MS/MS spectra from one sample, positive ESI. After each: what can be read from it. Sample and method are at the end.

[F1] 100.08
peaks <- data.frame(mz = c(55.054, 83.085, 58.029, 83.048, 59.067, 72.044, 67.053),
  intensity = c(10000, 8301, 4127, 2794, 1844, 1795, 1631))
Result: Not annotated. RT = 29 s

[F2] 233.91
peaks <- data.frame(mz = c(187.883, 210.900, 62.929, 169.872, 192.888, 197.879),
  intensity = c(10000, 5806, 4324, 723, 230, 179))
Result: Likely inorganic or metal-containing ion. (p = 0.80). RT = 31 s

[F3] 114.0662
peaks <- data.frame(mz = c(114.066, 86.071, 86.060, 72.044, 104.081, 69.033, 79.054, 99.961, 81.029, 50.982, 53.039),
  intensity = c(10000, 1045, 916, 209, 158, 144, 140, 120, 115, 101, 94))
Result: Small ions: 86.071 C3H8N3+, 86.060 C4H8NO+, 72.044 C3H6NO+, 69.033 C4H5O+, 53.039 C4H5+. RT = 32 s

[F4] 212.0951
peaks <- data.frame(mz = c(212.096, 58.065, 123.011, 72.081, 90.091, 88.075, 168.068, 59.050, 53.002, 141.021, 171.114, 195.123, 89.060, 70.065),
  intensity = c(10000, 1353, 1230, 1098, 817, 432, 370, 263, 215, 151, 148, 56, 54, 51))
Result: Small ions: 90.091 C4H12NO+, 88.075 C4H10NO+, 72.081 C4H10N+, 59.050 C3H7O+, 58.065 C3H8N+. RT = 32 s

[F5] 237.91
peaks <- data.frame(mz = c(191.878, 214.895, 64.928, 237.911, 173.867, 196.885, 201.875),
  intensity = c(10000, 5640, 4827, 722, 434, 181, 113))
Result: Likely inorganic or metal-containing ion. (p = 0.80). RT = 33 s

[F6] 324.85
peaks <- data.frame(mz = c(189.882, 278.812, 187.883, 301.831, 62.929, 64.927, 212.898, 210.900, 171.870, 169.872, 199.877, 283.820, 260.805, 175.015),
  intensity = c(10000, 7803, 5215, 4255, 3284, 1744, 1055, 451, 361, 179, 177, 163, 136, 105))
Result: Likely inorganic or metal-containing ion. (p = 0.80). RT = 33 s

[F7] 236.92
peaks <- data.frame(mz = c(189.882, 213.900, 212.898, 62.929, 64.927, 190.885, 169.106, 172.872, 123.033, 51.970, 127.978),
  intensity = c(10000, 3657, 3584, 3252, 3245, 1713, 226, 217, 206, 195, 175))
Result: Likely inorganic or metal-containing ion. (p = 0.80). RT = 38 s

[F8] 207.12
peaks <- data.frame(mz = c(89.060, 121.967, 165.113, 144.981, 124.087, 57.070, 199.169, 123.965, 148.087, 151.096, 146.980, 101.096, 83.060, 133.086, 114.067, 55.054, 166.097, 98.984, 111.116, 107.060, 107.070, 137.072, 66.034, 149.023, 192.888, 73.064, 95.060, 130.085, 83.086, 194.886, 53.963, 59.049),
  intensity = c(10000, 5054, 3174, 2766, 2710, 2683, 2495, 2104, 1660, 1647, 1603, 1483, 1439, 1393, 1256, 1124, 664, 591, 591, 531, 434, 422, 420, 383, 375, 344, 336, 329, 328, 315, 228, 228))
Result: Small ions: 133.086 C6H13O3+, 124.087 C6H10N3+, 83.060 C4H7N2+, 57.070 C4H9+, 55.054 C4H7+. RT = 41 s

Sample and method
Organism or sample type: Homo sapiens
Acquired on: Q Exactive
Sample metadata: clinical group: resistant hypertension patients; method: pHILIC, Q Exactive, positive mode MS/MS; material: urine; smoking: Smoker; extract: chloroform/methanol/water (1:3:1)
Data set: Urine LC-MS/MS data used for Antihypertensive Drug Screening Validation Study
